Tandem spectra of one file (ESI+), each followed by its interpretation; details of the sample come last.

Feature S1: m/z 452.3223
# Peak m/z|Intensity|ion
89.060|32|C4H9O2+
93.070|27|C7H9+
95.085|29|C7H11+
109.101|31|C8H13+
115.075|29|C6H11O2+
117.055|100|C5H9O3+
133.101|29|C10H13+
135.080|32|C9H11O+
219.138|37|C14H19O2+
225.185|32|C14H25O2+
Call: Likely formula C22H42O8 ([M+NH4]+, ion C22H46NO8+). A better scan would help confirm this. Confidence 0.91. It comes off at 10.4 min.

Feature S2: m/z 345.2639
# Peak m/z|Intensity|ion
81.070|36|C6H9+
85.101|50|C6H13+
95.086|58|C7H11+
113.096|73|C7H13O+
121.101|68|C9H13+
139.112|63|C9H15O+
165.127|38|C11H17O+ (C8H20O4 lost)
277.216|100|C18H29O2+ (CH8O3 lost)
295.227|34|C18H31O3+ (CH6O2 lost)
309.242|57|C19H33O3+ (2 H2O lost)
Call: Tentatively the lipid FA 18:1;O3 methyl ester (C19H36O5, [M+H]+). Confidence 0.54. It comes off at 10.1 min.

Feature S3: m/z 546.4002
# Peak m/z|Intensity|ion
85.101|22|C6H13+
89.060|100|
121.065|39|C8H9O+
133.086|74|
135.080|18|C9H11O+
165.091|30|C10H13O2+
177.112|19|
247.206|20|C17H27O+
291.232|39|C19H31O2+
529.376|21|
Call: [M+NH4]+ of C29H52O8; a weak lead is CCCCCCCCCc1ccc(OCCOCCOCCOCCOCCOCCOCCO)cc1 or something close to it. Confidence 0.52. It comes off at 10.7 min.
Candidates for C29H52O8 [M+NH4]+, with the chance of each: CCCCCCCCCc1ccc(OCCOCCOCCOCCOCCOCCOCCO)cc1, p=0.23 | CCCCCCC(C)(C)c1ccc(OCCOCCOCCOCCOCCOCCOCCO)cc1, p=0.11 | CCCCCCCCCc1ccccc1OCCOCCOCCOCCOCCOCCOCCO, p=0.05 | CCC(C)CCC(CC)c1ccc(OCCOCCOCCOCCOCCOCCOCCO)cc1, p=0.04 | not listed, p=0.57

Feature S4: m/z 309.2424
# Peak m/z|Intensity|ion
119.086|24|C9H11+ (C10H22O3 lost)
133.101|38|C10H13+ (C9H20O3 lost)
161.096|39|C11H13O+ (C8H20O2 lost)
175.112|30|
193.122|23|C12H17O2+ (C7H16O lost)
221.117|29|
235.133|62|
253.144|69|
277.180|33|
291.196|100|
Call: Ion formula probably C19H33O3+. Confidence 0.82. It comes off at 10.1 min.

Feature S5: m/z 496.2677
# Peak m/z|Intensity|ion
83.086|4|C6H11+
97.101|16|C7H13+
107.086|8|C8H11+
125.096|28|C8H13O+
135.080|7|C9H11O+
153.091|8|C9H13O2+
203.128|26|C10H19O4+
245.094|8|C12H18ClO3+
277.120|100|C13H22ClO4+
447.214|7|C22H36ClO7+ (CH7NO lost)
Call: Likely formula C23H39ClO8 ([M+NH4]+, ion C23H43ClNO8+). Confidence 0.78. It comes off at 10.7 min.

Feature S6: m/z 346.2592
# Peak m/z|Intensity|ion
93.070|5|C7H9+
111.080|6|C7H11O+
121.065|5|C8H9O+
139.075|65|C8H11O2+
153.091|4|C9H13O2+ (C9H23NO3 lost)
167.070|100|C9H11O3+ (C9H25NO2 lost)
185.081|10|C9H13O4+ (C9H23NO lost)
199.096|21|
217.107|2|
297.207|2|
Call: Likely formula C18H32O5 ([M+NH4]+, ion C18H36NO5+). Confidence 0.88. It comes off at 10.6 min.

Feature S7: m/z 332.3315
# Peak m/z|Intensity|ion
91.054|7|C7H7+
119.086|100|C9H11+
125.060|9|
153.055|8|
185.081|9|
203.047|24|
212.237|14|C14H30N+ (C9H12 lost)
259.110|35|
315.171|8|
332.331|52|C23H42N+ precursor
Call: Ion formula probably C23H42N+. Confidence 0.87. It comes off at 10.5 min.

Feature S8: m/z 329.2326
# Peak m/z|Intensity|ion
81.070|6|C6H9+
93.070|6|C7H9+
95.086|6|C7H11+
109.101|5|C8H13+
111.080|5|C7H11O+
125.060|5|C7H9O2+
139.075|51|C8H11O2+ (C10H22O3 lost)
167.070|100|C9H11O3+ (C9H22O2 lost)
185.081|11|C9H13O4+ (C9H20O lost)
199.096|8|C10H15O4+ (C8H18O lost)
Call: Likely formula C18H32O5 ([M+H]+, ion C18H33O5+). Confidence 0.88. It comes off at 10.6 min.

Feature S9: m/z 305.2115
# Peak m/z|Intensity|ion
91.054|100|C7H7+
92.058|45|
95.086|13|C7H11+
153.102|16|
169.080|29|
212.238|23|
213.241|52|
259.206|14|C18H27O+ (CH2O2 lost)
287.201|34|C19H27O2+ (H2O lost)
305.211|24|C19H29O3+ precursor
Call: Likely formula C19H28O3 ([M+H]+, ion C19H29O3+). A better scan would help confirm this. Confidence 0.86. It comes off at 10.3 min.

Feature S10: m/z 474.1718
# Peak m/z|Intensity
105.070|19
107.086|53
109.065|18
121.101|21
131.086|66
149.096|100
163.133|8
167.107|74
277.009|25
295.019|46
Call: Low-mass fragments fit 167.107 C10H15O2+, 163.133 C8H19O3+, 149.096 C10H13O+, 131.086 C10H11+, 121.101 C9H13+, 109.065 C7H9O+, 107.086 C8H11+, 105.070 C8H9+. It comes off at 10.5 min.

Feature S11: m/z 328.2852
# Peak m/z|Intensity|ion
81.070|8|C6H9+
83.086|8|C6H11+
95.086|18|C7H11+
97.101|8|C7H13+
109.101|15|C8H13+
133.101|7|C10H13+ (C9H25NO3 lost)
175.148|32|C13H19+ (C6H19NO3 lost)
193.159|26|
211.169|12|C13H23O2+ (C6H15NO lost)
228.196|100|C13H26NO2+ (C6H12O lost)
Call: Composition C19H38NO3+; not identified further. A better scan would help confirm this. Confidence 0.95. It comes off at 10.3 min.

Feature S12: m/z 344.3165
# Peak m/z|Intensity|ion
87.044|11|C4H7O2+
101.096|4|C6H13O+
103.075|100|C5H11O2+
107.049|12|C7H7O+
134.081|6|C5H12NO3+
135.080|33|C9H11O+
163.133|4|C8H19O3+ (C12H23N lost)
165.091|14|
281.211|4|
344.316|19|C20H42NO3+ precursor
Call: Ion formula probably C20H42NO3+. Confidence 0.83. It comes off at 10.3 min.

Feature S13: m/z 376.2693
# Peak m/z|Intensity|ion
81.070|49|C6H9+
105.070|63|C8H9+
109.101|46|C8H13+
125.096|35|C8H13O+
145.101|48|C11H13+
189.112|37|C9H17O4+ (C10H21NO2 lost)
203.127|61|C10H19O4+ (C9H19NO2 lost)
243.138|89|
257.154|36|
299.201|100|
Call: Likely formula C19H34O6 ([M+NH4]+, ion C19H38NO6+). A better scan would help confirm this. Confidence 0.80. It comes off at 10.6 min.

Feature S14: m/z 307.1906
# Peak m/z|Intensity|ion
95.086|10|C7H11+
119.086|10|C9H11+ (C9H16O4 lost)
145.101|11|C11H13+ (C7H14O4 lost)
159.117|10|C12H15+ (C6H12O4 lost)
165.122|10|
201.164|12|C15H21+ (C3H6O4 lost)
211.148|13|C16H19+ (C2H8O4 lost)
229.159|22|C16H21O+ (C2H6O3 lost)
257.154|14|C17H21O2+ (CH6O2 lost)
275.164|100|C17H23O3+ (CH4O lost)
Call: Likely formula C18H26O4 ([M+H]+, ion C18H27O4+). Confidence 0.89. It comes off at 10.1 min.

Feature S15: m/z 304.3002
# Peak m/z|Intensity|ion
91.054|49|C7H7+
212.237|29|C14H30N+ (C7H8 lost)
304.300|100|C21H38N+ precursor
Call: Benzododecinium, CCCCCCCCCCCC[N+](C)(C)Cc1ccccc1 or a close isomer (C21H38N, [M]+). Confidence 0.97. It comes off at 10.2 min.
Candidates for C21H38N [M]+, with the chance of each: Benzododecinium, CCCCCCCCCCCC[N+](C)(C)Cc1ccccc1, p=0.97 | not listed, p=0.03

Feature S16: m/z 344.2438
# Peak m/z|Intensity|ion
87.044|11|C4H7O2+
88.076|7|
103.075|100|C5H11O2+
107.049|16|C7H7O+
134.081|15|
135.081|32|C9H11O+
165.091|22|C10H13O2+ (C8H21NO3 lost)
281.211|10|C17H29O3+ (CH5NO2 lost)
284.295|7|
309.207|8|C18H29O4+ (H2O + NH3 lost)
Call: Likely formula C18H30O5 ([M+NH4]+, ion C18H34NO5+). Confidence 0.72. It comes off at 10.3 min.

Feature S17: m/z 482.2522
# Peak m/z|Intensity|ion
83.086|23|C6H11+
97.101|16|C7H13+
111.081|18|C7H11O+
125.096|28|C8H13O+
139.075|14|C8H11O2+
157.086|11|C8H13O3+
189.112|25|C9H17O4+
203.128|22|C10H19O4+
263.105|77|C12H20ClO4+
277.120|100|C13H22ClO4+
Call: Ion formula probably C22H41ClNO8+. Confidence 0.53. It comes off at 10.5 min.

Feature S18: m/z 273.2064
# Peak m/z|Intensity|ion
81.070|37|C6H9+ (C9H20O4 lost)
83.086|27|C6H11+ (C9H18O4 lost)
95.086|31|C7H11+ (C8H18O4 lost)
97.101|23|C7H13+ (C8H16O4 lost)
107.086|36|C8H11+ (C7H18O4 lost)
121.101|28|C9H13+ (C6H16O4 lost)
163.148|97|C12H19+ (C3H10O4 lost)
173.133|46|C13H17+ (C2H12O4 lost)
181.159|57|C12H21O+ (C3H8O3 lost)
259.191|100|C14H27O4+ (CH2 lost)
Call: Likely formula C15H28O4 ([M+H]+, ion C15H29O4+). Confidence 0.99. It comes off at 10.7 min.
Candidates for C15H28O4 [M+H]+, with the chance of each: Dimethyl brassylate, COC(=O)CCCCCCCCCCCC(=O)OC, p=0.15 | not listed, p=0.85

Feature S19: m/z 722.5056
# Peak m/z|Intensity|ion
87.044|24|C4H7O2+
89.060|100|C4H9O2+
121.065|22|C8H9O+
133.086|72|C6H13O3+
147.080|19|C10H11O+
149.097|15|C10H13O+
165.091|13|C10H13O2+
177.112|17|C8H17O4+
247.206|18|C17H27O+
291.232|21|C19H31O2+
Call: [M+NH4]+ of C37H68O12; a weak lead is CCCCCCCCCc1ccc(OCCOCCOCCOCCOCCOCCOCCOCCOCCOCCOCCO)cc1 or something close to it. Likely class: Phenol ethers. Confidence 0.52. It comes off at 10.7 min.
Candidates for C37H68O12 [M+NH4]+, with the chance of each: CCCCCCCCCc1ccc(OCCOCCOCCOCCOCCOCCOCCOCCOCCOCCOCCO)cc1, p=0.37 | CCCCCCC(C)(C)c1ccc(OCCOCCOCCOCCOCCOCCOCCOCCOCCOCCOCCO)cc1, p=0.11 | CCC(C)CCC(CC)c1ccc(OCCOCCOCCOCCOCCOCCOCCOCCOCCOCCOCCO)cc1, p=0.06 | not listed, p=0.46

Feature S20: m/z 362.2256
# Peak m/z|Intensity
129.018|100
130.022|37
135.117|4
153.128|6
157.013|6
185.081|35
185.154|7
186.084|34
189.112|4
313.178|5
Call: Ion formula probably C18H33O7+. The selected precursor is its M+1 isotope peak. Confidence 0.57. It comes off at 10.6 min.

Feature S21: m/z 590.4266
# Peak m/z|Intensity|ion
85.101|20|C6H13+
87.044|16|C4H7O2+
89.060|100|
121.065|26|C8H9O+
133.086|75|
165.091|19|C10H13O2+
177.112|21|
247.206|24|C17H27O+
291.232|47|C19H31O2+
573.403|16|
Call: [M+NH4]+ of C31H56O9; a weak lead is CCCCCCCCCc1ccc(OCCOCCOCCOCCOCCOCCOCCOCCO)cc1 or something close to it. Likely class: Phenol ethers. Confidence 0.52. It comes off at 10.7 min.
Candidates for C31H56O9 [M+NH4]+, with the chance of each: CCCCCCCCCc1ccc(OCCOCCOCCOCCOCCOCCOCCOCCO)cc1, p=0.30 | CCCCCCC(C)(C)c1ccc(OCCOCCOCCOCCOCCOCCOCCOCCO)cc1, p=0.20 | not listed, p=0.50

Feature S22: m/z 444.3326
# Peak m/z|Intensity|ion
89.060|67|
121.065|65|C8H9O+
133.086|50|
165.091|46|C10H13O2+
199.073|58|
277.216|20|
299.162|45|
315.180|100|C16H27O6+ (C8H19N lost)
399.251|22|
427.306|27|C24H43O6+ (NH3 lost)
Call: [M+NH4]+ of C24H42O6; a weak lead is CC(C)(C)CC(C)(C)c1ccc(OCCOCCOCCOCCOCCO)cc1 or something close to it. Confidence 0.52. It comes off at 10.4 min.
Candidates for C24H42O6 [M+NH4]+, with the chance of each: CC(C)(C)CC(C)(C)c1ccc(OCCOCCOCCOCCOCCO)cc1, p=0.35 | not listed, p=0.65

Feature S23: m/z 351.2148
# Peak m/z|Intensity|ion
95.086|10|C7H11+
98.984|10|
109.101|10|C8H13+
133.101|8|C10H13+
149.024|9|
223.131|8|C11H20NaO3+ (C7H12O2 lost)
233.154|26|C15H21O2+ (C3H11NaO3 lost)
301.217|8|
319.225|10|
351.214|100|C18H32NaO5+ precursor
Call: Likely formula C18H32O5 ([M+Na]+, ion C18H32NaO5+). This ion alone may not settle the call. Confidence 0.77. It comes off at 10.6 min.

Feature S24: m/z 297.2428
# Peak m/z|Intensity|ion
81.070|62|C6H9+
95.086|75|C7H11+
107.085|63|C8H11+ (C10H22O3 lost)
109.101|77|C8H13+ (C10H20O3 lost)
111.117|61|C8H15+ (C10H18O3 lost)
127.112|79|C8H15O+ (C10H18O2 lost)
133.101|63|C10H13+ (C8H20O3 lost)
139.075|75|C8H11O2+ (C10H22O lost)
151.112|54|C10H15O+ (C8H18O2 lost)
167.070|100|
Call: Likely formula C18H32O3 ([M+H]+, ion C18H33O3+). Confidence 0.82. It comes off at 10.6 min.

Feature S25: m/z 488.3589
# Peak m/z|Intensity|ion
89.060|100|
121.065|64|C8H9O+
133.086|70|
165.091|53|C10H13O2+
177.112|19|
209.117|18|C12H17O3+
233.190|31|C16H25O+
277.216|48|
359.207|79|C18H31O7+ (C8H19N lost)
471.333|35|C26H47O7+ (NH3 lost)
Call: Tentatively CC(C)(C)CC(C)(C)c1ccc(OCCOCCOCCOCCOCCOCCO)cc1 (C26H46O7, [M+NH4]+). Confidence 0.52. It comes off at 10.4 min.
Candidates for C26H46O7 [M+NH4]+, with the chance of each: CC(C)(C)CC(C)(C)c1ccc(OCCOCCOCCOCCOCCOCCO)cc1, p=0.52 | not listed, p=0.48

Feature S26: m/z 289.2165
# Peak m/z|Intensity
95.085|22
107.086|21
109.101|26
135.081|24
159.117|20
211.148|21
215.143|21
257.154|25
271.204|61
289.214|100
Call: Low-mass fragments fit 159.117 C12H15+, 135.081 C9H11O+, 109.101 C8H13+, 107.086 C8H11+, 95.085 C7H11+. It comes off at 10.3 min.

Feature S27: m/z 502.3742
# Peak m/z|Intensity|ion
85.101|25|C6H13+
89.060|100|
121.065|59|C8H9O+
133.086|67|
165.091|47|C10H13O2+
177.113|18|
247.206|24|C17H27O+
291.232|41|
359.207|48|C18H31O7+ (C9H21N lost)
485.347|26|C27H49O7+ (NH3 lost)
Call: [M+NH4]+ of C27H48O7; a weak lead is CCCCCCCCCc1ccc(OCCOCCOCCOCCOCCOCCO)cc1 or something close to it. Likely class: Benzene and substituted derivatives. Confidence 0.51. It comes off at 10.7 min.
Candidates for C27H48O7 [M+NH4]+, with the chance of each: CCCCCCC(C)(C)c1ccc(OCCOCCOCCOCCOCCOCCO)cc1, p=0.21 | CCCCCCCCCc1ccc(OCCOCCOCCOCCOCCOCCO)cc1, p=0.14 | not listed, p=0.65

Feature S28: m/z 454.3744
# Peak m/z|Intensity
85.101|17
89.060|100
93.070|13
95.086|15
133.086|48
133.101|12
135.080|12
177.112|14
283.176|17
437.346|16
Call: Low-mass fragments fit 135.080 C9H11O+, 133.101 C10H13+, 133.086 C6H13O3+, 95.086 C7H11+, 93.070 C7H9+, 89.060 C4H9O2+, 85.101 C6H13+. Possible markers: 133.086 (polyethylene glycol unit), 89.060 (polyethylene glycol unit). It comes off at 10.7 min.

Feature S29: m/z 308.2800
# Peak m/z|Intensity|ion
83.086|2|
85.101|25|C6H13+
89.060|100|
107.070|6|C4H11O3+
133.086|28|
151.097|71|C6H15O4+ (C10H23N lost)
229.216|2|
291.253|21|C16H35O4+ (NH3 lost)
Call: [M+NH4]+ of C16H34O4; a weak lead is 2-[2-(2-decoxyethoxy)ethoxy]ethanol, CCCCCCCCCCOCCOCCOCCO or something close to it. Confidence 0.56. It comes off at 10.4 min.
Candidates for C16H34O4 [M+NH4]+, with the chance of each: 2-[2-(2-decoxyethoxy)ethoxy]ethanol, CCCCCCCCCCOCCOCCOCCO, p=0.56 | 2-[2-[2-(8-methylnonoxy)ethoxy]ethoxy]ethanol, CC(C)CCCCCCCOCCOCCOCCO, p=0.11 | not listed, p=0.33

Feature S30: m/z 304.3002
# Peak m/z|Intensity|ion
91.054|46|C7H7+
212.237|27|C14H30N+ (C7H8 lost)
304.300|100|C21H38N+ precursor
Call: Benzododecinium, CCCCCCCCCCCC[N+](C)(C)Cc1ccccc1 or a close isomer (C21H38N, [M]+). Confidence 0.97. It comes off at 10.3 min.
Candidates for C21H38N [M]+, with the chance of each: Benzododecinium, CCCCCCCCCCCC[N+](C)(C)Cc1ccccc1, p=0.97 | not listed, p=0.03

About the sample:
Source given for the study: environmental samples
Instrument: Q Exactive
Preparation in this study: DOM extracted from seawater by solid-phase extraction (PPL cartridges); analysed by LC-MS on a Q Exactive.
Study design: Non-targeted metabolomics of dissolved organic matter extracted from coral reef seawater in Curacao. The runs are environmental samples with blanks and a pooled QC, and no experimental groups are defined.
Method: Q Exactive LC-MS
Material: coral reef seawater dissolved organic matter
Setting: coral reef
Extract: solid-phase extraction (PPL)
Study: DOM - Curacao Coral Reef
